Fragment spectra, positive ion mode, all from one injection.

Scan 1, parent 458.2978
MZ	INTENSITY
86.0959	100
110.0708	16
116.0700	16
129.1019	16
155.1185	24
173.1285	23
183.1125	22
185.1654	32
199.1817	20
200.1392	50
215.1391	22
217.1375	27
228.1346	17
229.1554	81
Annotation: Low-mass fragments fit 155.1185 C8H15N2O+, 116.0700 C5H10NO2+, 110.0708 C5H8N3+, 86.0959 C5H12N+. RT 4.0 min.

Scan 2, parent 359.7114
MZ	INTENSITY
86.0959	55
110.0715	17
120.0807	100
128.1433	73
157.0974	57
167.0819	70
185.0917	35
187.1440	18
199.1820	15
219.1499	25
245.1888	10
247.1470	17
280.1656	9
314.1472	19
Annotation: Low-mass fragments fit 128.1433 C8H18N+, 120.0807 C8H10N+, 86.0959 C5H12N+. RT 4.3 min.

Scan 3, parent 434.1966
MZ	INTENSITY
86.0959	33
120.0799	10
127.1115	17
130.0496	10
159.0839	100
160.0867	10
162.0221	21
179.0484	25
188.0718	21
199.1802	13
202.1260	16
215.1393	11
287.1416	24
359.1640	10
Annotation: Ion C18H32N3O7S+, likely [M+H]+ of C18H31N3O7S; structure open. A better scan would help confirm this. RT 4.3 min.
Peak formulas, by exact mass: 359.1640 C16H27N2O5S+ (loss of C2H5NO2); 287.1416 C13H23N2O3S+; 215.1393 C10H19N2O3+; 202.1260 C10H20NOS+; 199.1802 C11H23N2O+; 162.0221 C5H8NO3S+; 159.0839 C8H15OS+; 130.0496 C5H8NO3+; 127.1115 C8H15O+; 120.0799 C8H10N+; 86.0959 C5H12N+
Chance of each structure for C18H31N3O7S [M+H]+: CSCCC(NC(C)=O)C(=O)NC(CCC(=O)O)C(=O)NC(CC(C)C)C(=O)O (in silico), p=14%; CCC(C)C(NC(=O)C(CCC(=O)O)NC(=O)C(CCSC)NC(C)=O)C(=O)O (in silico), p=3%; other, p=83%

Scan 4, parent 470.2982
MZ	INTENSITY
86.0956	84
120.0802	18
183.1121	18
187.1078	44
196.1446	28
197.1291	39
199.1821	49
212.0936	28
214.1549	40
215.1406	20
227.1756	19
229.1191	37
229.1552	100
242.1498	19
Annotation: Ion C22H40N5O6+, likely [M+H]+ of C22H39N5O6; structure open. RT 4.0 min.
Peak formulas, by exact mass: 242.1498 C11H20N3O3+; 229.1552 C11H21N2O3+; 229.1191 C10H17N2O4+; 227.1756 C12H23N2O2+; 215.1406 C13H17N3+•; 214.1549 C10H20N3O2+; 212.0936 C11H10N5+; 197.1291 C10H17N2O2+; 196.1446 C10H18N3O+; 187.1078 C8H15N2O3+; 183.1121 C9H15N2O2+; 120.0802 C8H10N+; 86.0956 C5H12N+

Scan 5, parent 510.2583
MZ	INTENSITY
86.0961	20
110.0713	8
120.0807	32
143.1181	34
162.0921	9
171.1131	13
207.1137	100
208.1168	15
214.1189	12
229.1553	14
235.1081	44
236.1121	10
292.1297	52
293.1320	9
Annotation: Ion formula C23H36N5O8+; adduct and structure open. Class: Polypeptides. RT 3.9 min.
Peak formulas, by exact mass: 235.1081 C12H15N2O3+; 229.1553 C11H21N2O3+; 214.1189 C9H16N3O3+; 171.1131 C8H15N2O2+; 143.1181 C7H15N2O+; 120.0807 C8H10N+; 110.0713 C5H8N3+; 86.0961 C5H12N+

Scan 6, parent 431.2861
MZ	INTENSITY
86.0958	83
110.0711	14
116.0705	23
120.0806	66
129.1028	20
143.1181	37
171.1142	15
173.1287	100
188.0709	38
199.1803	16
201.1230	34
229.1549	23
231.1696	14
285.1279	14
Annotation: Ion C20H39N4O6+, likely [M+H]+ of C20H38N4O6; structure open. A better scan would help confirm this. RT 4.1 min.
Peak formulas, by exact mass: 231.1696 C11H23N2O3+; 229.1549 C11H21N2O3+; 201.1230 C9H17N2O3+; 199.1803 C11H23N2O+; 188.0709 C11H10NO2+; 173.1287 C8H17N2O2+; 143.1181 C7H15N2O+; 129.1028 C6H13N2O+; 120.0806 C8H10N+; 116.0705 C5H10NO2+; 110.0711 C5H8N3+; 86.0958 C5H12N+

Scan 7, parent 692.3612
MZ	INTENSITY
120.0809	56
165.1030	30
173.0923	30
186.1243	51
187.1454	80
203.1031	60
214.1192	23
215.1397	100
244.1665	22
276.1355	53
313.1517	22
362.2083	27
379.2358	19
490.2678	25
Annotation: Low-mass fragments fit 120.0809 C8H10N+. RT 3.9 min.

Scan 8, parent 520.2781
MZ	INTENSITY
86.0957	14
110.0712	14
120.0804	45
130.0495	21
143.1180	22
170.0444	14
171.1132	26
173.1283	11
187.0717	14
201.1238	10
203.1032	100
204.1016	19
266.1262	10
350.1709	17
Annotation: Low-mass fragments fit 143.1180 C7H15N2O+, 130.0495 C5H8NO3+, 120.0804 C8H10N+, 86.0957 C5H12N+. RT 3.8 min.

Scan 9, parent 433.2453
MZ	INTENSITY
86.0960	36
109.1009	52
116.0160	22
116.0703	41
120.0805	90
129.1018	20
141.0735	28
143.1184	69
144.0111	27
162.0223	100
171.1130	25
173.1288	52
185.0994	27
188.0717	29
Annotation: Ion C22H33N4O5+, likely [M+H]+ of C22H32N4O5; structure open. A better scan would help confirm this. RT 4.0 min.
Peak formulas, by exact mass: 173.1288 C8H17N2O2+; 171.1130 C8H15N2O2+; 143.1184 C7H15N2O+; 129.1018 C6H13N2O+; 120.0805 C8H10N+; 116.0703 C5H10NO2+; 109.1009 C8H13+; 86.0960 C5H12N+
Chance of each structure for C22H32N4O5 [M+H]+: CC(C)CC(NC(=O)CN)C(=O)NC(Cc1ccccc1)C(=O)N1CCCC1C(=O)O (in silico), p=10%; CCC(C)C(NC(=O)CN)C(=O)NC(Cc1ccccc1)C(=O)N1CCCC1C(=O)O (in silico), p=5%; other, p=85%

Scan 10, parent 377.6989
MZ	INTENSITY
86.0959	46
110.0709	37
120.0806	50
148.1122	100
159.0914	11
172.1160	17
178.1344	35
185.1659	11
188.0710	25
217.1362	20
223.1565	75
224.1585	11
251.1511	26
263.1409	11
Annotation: Low-mass fragments fit 159.0914 C10H11N2+, 148.1122 C10H14N+, 120.0806 C8H10N+, 110.0709 C5H8N3+, 86.0959 C5H12N+. RT 4.2 min.

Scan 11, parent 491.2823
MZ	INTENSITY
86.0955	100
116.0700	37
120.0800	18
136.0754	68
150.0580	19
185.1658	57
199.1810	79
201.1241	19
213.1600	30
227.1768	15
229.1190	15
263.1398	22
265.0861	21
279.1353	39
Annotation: Low-mass fragments fit 120.0800 C8H10N+, 116.0700 C5H10NO2+, 86.0955 C5H12N+. RT 3.9 min.

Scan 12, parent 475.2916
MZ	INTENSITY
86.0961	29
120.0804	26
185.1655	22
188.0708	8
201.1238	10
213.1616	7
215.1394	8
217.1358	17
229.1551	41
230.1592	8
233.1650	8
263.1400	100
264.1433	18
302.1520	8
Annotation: Tentative composition C25H39N4O5+. RT 4.3 min.
Peak formulas, by exact mass: 263.1400 C14H19N2O3+; 233.1650 C14H21N2O+; 229.1551 C11H21N2O3+; 215.1394 C10H19N2O3+; 201.1238 C9H17N2O3+; 188.0708 C11H10NO2+; 185.1655 C10H21N2O+; 120.0804 C8H10N+; 86.0961 C5H12N+

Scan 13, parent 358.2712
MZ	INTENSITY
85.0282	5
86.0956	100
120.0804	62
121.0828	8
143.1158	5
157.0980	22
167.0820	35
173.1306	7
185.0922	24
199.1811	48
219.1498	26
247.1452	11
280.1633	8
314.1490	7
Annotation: Tentative composition C18H36N3O4+. RT 4.2 min.
Peak formulas, by exact mass: 199.1811 C11H23N2O+; 185.0922 C8H13N2O3+; 167.0820 C8H11N2O2+; 120.0804 C8H10N+; 86.0956 C5H12N+; 85.0282 C4H5O2+
Chance of each structure for C18H35N3O4 [M+H]+: Leu-leu-leu, CC(C)CC(N)C(=O)NC(CC(C)C)C(=O)NC(CC(C)C)C(=O)O, p=22%; Ile-Ile-Ile, CCC(C)C(N)C(=O)NC(C(=O)NC(C(=O)O)C(C)CC)C(C)CC, p=6%; Ile-Leu-Leu, CCC(C)C(N)C(=O)NC(CC(C)C)C(=O)NC(CC(C)C)C(=O)O, p=5%; Leu-Ile-Leu, CCC(C)C(NC(=O)C(N)CC(C)C)C(=O)NC(CC(C)C)C(=O)O, p=4%; Leu-Leu-Ile, CCC(C)C(NC(=O)C(CC(C)C)NC(=O)C(N)CC(C)C)C(=O)O, p=3%; other, p=60%

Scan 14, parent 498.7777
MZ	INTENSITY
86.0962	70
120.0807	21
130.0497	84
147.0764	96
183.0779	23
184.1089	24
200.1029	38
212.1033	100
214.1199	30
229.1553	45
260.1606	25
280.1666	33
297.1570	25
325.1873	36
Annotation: Low-mass fragments fit 130.0497 C5H8NO3+, 120.0807 C8H10N+, 86.0962 C5H12N+. RT 4.0 min.

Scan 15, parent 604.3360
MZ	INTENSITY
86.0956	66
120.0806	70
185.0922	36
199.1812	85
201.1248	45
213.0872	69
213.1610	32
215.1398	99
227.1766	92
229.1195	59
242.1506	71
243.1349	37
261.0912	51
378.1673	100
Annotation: Tentative composition C27H50N5O8S+. A better scan would help confirm this. RT 4.3 min.
Peak formulas, by exact mass: 378.1673 C15H28N3O6S+; 243.1349 C14H17N3O+•; 229.1195 C13H15N3O+•; 215.1398 C10H19N2O3+; 213.0872 C9H13N2O4+; 201.1248 C12H15N3+•; 199.1812 C11H23N2O+; 185.0922 C8H13N2O3+; 120.0806 C8H10N+; 86.0956 C5H12N+

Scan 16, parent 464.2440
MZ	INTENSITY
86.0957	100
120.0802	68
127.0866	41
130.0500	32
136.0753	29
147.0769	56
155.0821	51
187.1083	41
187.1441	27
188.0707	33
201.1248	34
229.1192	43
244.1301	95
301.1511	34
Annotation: Low-mass fragments fit 130.0500 C5H8NO3+, 127.0866 C6H11N2O+, 120.0802 C8H10N+, 86.0957 C5H12N+. RT 3.9 min.

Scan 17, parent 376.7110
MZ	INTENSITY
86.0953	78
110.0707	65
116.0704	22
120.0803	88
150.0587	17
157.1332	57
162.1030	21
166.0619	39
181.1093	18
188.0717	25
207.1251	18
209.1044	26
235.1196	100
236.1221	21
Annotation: Low-mass fragments fit 120.0803 C8H10N+, 116.0704 C5H10NO2+, 110.0707 C5H8N3+, 86.0953 C5H12N+. RT 4.0 min.

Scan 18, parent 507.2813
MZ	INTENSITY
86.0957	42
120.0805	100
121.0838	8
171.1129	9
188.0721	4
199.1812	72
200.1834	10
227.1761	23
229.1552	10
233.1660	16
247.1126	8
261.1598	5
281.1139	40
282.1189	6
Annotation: Ion C25H39N4O7+, likely [M+H]+ of C25H38N4O7; structure open. A better scan would help confirm this. RT 4.3 min.
Peak formulas, by exact mass: 281.1139 C13H17N2O5+; 261.1598 C15H21N2O2+; 247.1126 C18H15O+; 229.1552 C11H21N2O3+; 227.1761 C12H23N2O2+; 199.1812 C11H23N2O+; 171.1129 C8H15N2O2+; 120.0805 C8H10N+; 86.0957 C5H12N+

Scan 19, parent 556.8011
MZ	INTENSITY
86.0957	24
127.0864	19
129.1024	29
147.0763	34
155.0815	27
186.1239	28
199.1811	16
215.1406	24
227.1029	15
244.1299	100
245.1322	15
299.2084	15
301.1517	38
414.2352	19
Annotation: Low-mass fragments fit 129.1024 C6H13N2O+, 127.0864 C6H11N2O+, 86.0957 C5H12N+. RT 3.8 min.

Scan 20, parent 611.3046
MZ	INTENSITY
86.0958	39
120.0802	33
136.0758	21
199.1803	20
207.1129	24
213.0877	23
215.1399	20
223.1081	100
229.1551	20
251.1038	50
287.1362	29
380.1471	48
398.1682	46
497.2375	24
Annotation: Tentative composition C30H44N4NaO8+. This ion alone may not settle the call. RT 4.2 min.
Peak formulas, by exact mass: 287.1362 C14H20N2NaO3+; 251.1038 C15H16NaO2+; 215.1399 C13H20NaO+; 199.1803 C11H23N2O+; 136.0758 C8H10NO+; 120.0802 C8H10N+; 86.0958 C5H12N+

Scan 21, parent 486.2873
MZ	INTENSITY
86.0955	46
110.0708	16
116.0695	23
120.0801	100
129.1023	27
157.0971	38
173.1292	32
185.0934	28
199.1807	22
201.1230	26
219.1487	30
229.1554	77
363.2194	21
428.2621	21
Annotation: Low-mass fragments fit 129.1023 C6H13N2O+, 120.0801 C8H10N+, 116.0695 C5H10NO2+, 110.0708 C5H8N3+, 86.0955 C5H12N+. RT 4.1 min.

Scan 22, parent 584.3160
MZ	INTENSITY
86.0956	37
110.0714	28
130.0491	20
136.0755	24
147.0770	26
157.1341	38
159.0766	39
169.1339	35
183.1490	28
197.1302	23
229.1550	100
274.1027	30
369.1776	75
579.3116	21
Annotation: Low-mass fragments fit 169.1339 C9H17N2O+, 157.1341 C8H17N2O+, 136.0755 C8H10NO+, 130.0491 C5H8NO3+, 86.0956 C5H12N+. RT 4.3 min.

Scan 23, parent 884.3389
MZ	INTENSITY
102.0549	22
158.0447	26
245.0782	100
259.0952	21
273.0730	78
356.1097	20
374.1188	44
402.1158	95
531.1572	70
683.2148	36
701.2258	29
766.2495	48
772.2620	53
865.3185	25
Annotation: Low-mass fragments fit 102.0549 C4H8NO2+. RT 4.2 min.

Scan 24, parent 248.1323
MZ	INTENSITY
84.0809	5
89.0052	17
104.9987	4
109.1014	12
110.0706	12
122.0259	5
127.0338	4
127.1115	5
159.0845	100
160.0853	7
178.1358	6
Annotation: Low-mass fragments fit 109.1014 C8H13+. RT 4.2 min.

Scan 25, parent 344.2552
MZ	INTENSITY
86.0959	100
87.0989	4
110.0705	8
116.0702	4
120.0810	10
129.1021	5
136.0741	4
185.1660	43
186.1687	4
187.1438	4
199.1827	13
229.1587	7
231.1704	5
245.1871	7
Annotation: Ion C17H34N3O4+, likely [M+H]+ of C17H33N3O4; structure open. A better scan would help confirm this. RT 4.0 min.
Peak formulas, by exact mass: 231.1704 C11H23N2O3+; 229.1587 C16H21O+; 187.1438 C9H19N2O2+; 129.1021 C6H13N2O+; 120.0810 C8H10N+; 116.0702 C5H10NO2+; 110.0705 C5H8N3+; 86.0959 C5H12N+

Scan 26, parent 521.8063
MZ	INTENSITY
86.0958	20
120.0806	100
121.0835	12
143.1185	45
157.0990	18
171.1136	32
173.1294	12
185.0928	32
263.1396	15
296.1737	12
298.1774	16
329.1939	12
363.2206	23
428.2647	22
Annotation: Low-mass fragments fit 143.1185 C7H15N2O+, 120.0806 C8H10N+, 86.0958 C5H12N+. RT 4.2 min.

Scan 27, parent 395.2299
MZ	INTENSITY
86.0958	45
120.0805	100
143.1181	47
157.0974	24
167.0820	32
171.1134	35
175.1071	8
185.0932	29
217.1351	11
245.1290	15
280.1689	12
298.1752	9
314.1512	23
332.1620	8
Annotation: Low-mass fragments fit 143.1181 C7H15N2O+, 120.0805 C8H10N+, 86.0958 C5H12N+. Tentative formulas, best first: C19H31N4O5+, score 0.09. RT 4.4 min.

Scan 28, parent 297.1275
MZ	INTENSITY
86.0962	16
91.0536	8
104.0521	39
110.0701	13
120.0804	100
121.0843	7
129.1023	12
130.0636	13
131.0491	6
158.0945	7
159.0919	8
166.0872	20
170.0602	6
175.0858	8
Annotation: [M+H]+ of C14H20N2O3S; probably H-Met-Phe-OH, CSCCC(N)C(=O)NC(Cc1ccccc1)C(=O)O or a near isomer. Class: Carboxylic acids and derivatives. RT 3.8 min.
Peak formulas, by exact mass: 175.0858 C10H11N2O+; 170.0602 C11H8NO+; 159.0919 C10H11N2+; 131.0491 C9H7O+; 129.1023 C6H13N2O+; 120.0804 C8H10N+; 104.0521 C4H10NS+; 91.0536 C7H7+; 86.0962 C5H12N+
Chance of each structure for C14H20N2O3S [M+H]+: H-Met-Phe-OH, CSCCC(N)C(=O)NC(Cc1ccccc1)C(=O)O, p=47%; other, p=53%

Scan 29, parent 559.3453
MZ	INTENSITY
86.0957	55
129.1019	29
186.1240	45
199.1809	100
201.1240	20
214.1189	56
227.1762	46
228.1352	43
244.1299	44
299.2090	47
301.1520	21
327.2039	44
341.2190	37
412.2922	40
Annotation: Low-mass fragments fit 86.0957 C5H12N+. RT 3.8 min.

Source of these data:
Species: Kyphosus hawaiiensis
Mass spectrometer: maXis
Preparation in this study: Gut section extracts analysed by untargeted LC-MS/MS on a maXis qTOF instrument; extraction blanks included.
Run details: material: pyloric caeca; treatment: wild diet; setting: wild-caught
Dataset: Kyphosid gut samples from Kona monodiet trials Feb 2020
